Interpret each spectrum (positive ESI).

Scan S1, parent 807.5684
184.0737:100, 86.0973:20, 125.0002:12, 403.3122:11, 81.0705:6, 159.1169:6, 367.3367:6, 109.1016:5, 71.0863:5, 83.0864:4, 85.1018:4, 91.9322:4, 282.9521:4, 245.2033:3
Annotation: Fragments with one fitting formula: 86.0973 C5H12N+, 81.0705 C6H9+. Eluted at 16.8 min.

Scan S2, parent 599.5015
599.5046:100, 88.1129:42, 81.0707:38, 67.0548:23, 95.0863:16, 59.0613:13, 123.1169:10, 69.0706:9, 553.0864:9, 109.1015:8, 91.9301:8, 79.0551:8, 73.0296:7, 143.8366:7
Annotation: Fragments with one fitting formula: 109.1015 C8H13+, 95.0863 C7H11+, 88.1129 C5H14N+, 81.0707 C6H9+, 79.0551 C6H7+, 73.0296 C3H5O2+, 69.0706 C5H9+, 67.0548 C5H7+, 59.0613 C2H7N2+. Ranked ion formulas (unconfirmed): C34H67N2O6+ (78% of fragment height). Eluted at 13.2 min.

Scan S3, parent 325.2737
81.0706:100 "C6H9+", 67.0550:80 "C5H7+", 95.0860:72 "C7H11+", 293.2484:60 "C19H33O2+ (CH4O lost)", 69.0709:40 "C5H9+", 109.1018:38 "C8H13+", 325.2741:38 "precursor", 91.9289:38, 83.0864:26 "C6H11+", 91.9350:18, 123.1170:13 "C9H15+", 93.0708:13 "C7H9+", 85.0657:12 "C5H9O+", 159.1169:12 "C12H15+"
Annotation: Ion formula C20H37O3+; adduct and structure open. A better scan would help confirm this. (p = 0.97). Eluted at 4.2 min.

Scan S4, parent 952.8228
74.0972:100, 95.0862:12 "C7H11+", 81.0706:11 "C6H9+", 91.9301:9, 67.0551:8 "C5H7+", 91.0548:6 "C7H7+", 83.0863:5 "C6H11+", 93.0707:4 "C7H9+", 79.0549:4 "C6H7+", 88.1128:4, 109.1022:3, 107.0860:2, 105.0706:2, 69.0707:2
Annotation: Best ion formula, uncertain: C61H110NO6+. (p = 0.88). Eluted at 16.1 min.

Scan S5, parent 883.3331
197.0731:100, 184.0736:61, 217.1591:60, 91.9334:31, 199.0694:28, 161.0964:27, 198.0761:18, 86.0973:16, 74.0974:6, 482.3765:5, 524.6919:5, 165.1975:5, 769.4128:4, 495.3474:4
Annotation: Fragments with one fitting formula: 86.0973 C5H12N+, 74.0974 C4H12N+. Eluted at 11.2 min.

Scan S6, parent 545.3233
545.3233:100 "precursor", 282.1703:50 "C15H24NO4+", 116.1074:34 "C6H14NO+", 145.0651:17 "C10H9O+", 205.0866:15 "C12H13O3+", 264.1595:14 "C15H22NO3+", 98.0969:12 "C6H12N+", 355.2842:12 "C21H39O4+", 72.0816:11 "C4H10N+", 527.3113:9 "C30H43N2O6+ (H2O lost)", 383.3170:5, 59.0612:5 "C2H7N2+", 379.2581:5, 57.0707:4 "C4H9+"
Annotation: C30H45N2O7+; most likely C30H44N2O7 as [M+H]+. No structure assigned. Likely class: Phenol ethers. (p = 0.78). Eluted at 1.7 min.
Structure candidates for C30H44N2O7 [M+H]+, most likely first: 0.39 CC(C)NCC(O)COc1ccc(CCC(=O)N(CC(O)COc2ccc(CCC(=O)O)cc2)C(C)C)cc1; 0.61 none of these

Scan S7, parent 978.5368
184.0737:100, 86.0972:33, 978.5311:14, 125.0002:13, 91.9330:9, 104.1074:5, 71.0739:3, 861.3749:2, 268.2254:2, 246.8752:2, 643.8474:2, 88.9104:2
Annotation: Fragments with one fitting formula: 104.1074 C5H14NO+, 86.0972 C5H12N+. Eluted at 11.1 min.

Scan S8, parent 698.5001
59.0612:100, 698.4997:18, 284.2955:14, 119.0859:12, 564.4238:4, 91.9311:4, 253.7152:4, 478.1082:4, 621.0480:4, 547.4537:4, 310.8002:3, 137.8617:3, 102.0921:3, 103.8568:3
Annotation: Fragments with one fitting formula: 119.0859 C9H11+, 59.0612 C2H7N2+. Eluted at 4.8 min.

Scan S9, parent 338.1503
338.1501:100 "precursor", 293.0923:21 "C17H13N2O3+ (C2H7N lost)", 266.1048:21, 265.0973:21 "C16H13N2O2+ (piece *Cc1c(-c2ccc(C(=O)O)cc2)nc2ccc(C)cn12)", 221.1074:3 "C15H13N2+", 294.0952:2, 267.1082:2, 321.0488:1, 190.0274:1, 195.0413:1, 158.0004:1, 59.0612:1, 248.0943:1, 97.0054:1
Annotation: [M+H]+ of C19H19N3O3, probably Zolpidem carboxylic acid, Cc1ccc2nc(-c3ccc(C(=O)O)cc3)c(CC(=O)N(C)C)n2c1. Likely class: Azoles. (p = 0.86). Eluted at 1.7 min.
Structure candidates for C19H19N3O3 [M+H]+, most likely first: 0.86 Zolpidem carboxylic acid, Cc1ccc2nc(-c3ccc(C(=O)O)cc3)c(CC(=O)N(C)C)n2c1; 0.09 Cc1ccc(-c2nc3ccc(C(=O)O)cn3c2CC(=O)N(C)C)cc1; 0.05 none of these

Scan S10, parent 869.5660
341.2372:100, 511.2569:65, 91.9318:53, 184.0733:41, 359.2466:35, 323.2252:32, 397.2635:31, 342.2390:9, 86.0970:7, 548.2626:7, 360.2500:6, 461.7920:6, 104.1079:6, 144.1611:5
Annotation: Fragments with one fitting formula: 104.1079 C5H14NO+, 86.0970 C5H12N+. Eluted at 6.8 min.

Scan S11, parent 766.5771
184.0736:100 "C5H15NO4P+", 102.1283:27 "C6H16N+", 86.0971:22 "C5H12N+", 279.2321:15 "C18H31O2+", 766.5762:11 "precursor", 403.3142:10, 81.0707:10 "C6H9+", 125.0001:9 "C2H6O4P+", 367.3363:9 "C27H43+", 297.2424:8 "C18H33O3+", 91.9289:7, 60.0816:6 "C3H10N+", 109.1016:6 "C8H13+", 185.0772:5
Annotation: Best ion formula, uncertain: C44H81NO7P+. (p = 0.80). Eluted at 13.8 min.

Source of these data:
Species: Homo sapiens
Instrument: Q-Exactive
Preparation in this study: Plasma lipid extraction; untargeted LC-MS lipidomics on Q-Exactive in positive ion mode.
Material: plasma
Clinical group: early-stage lung cancer
Method: positive mode LC-MS, Q-Exactive
Dataset: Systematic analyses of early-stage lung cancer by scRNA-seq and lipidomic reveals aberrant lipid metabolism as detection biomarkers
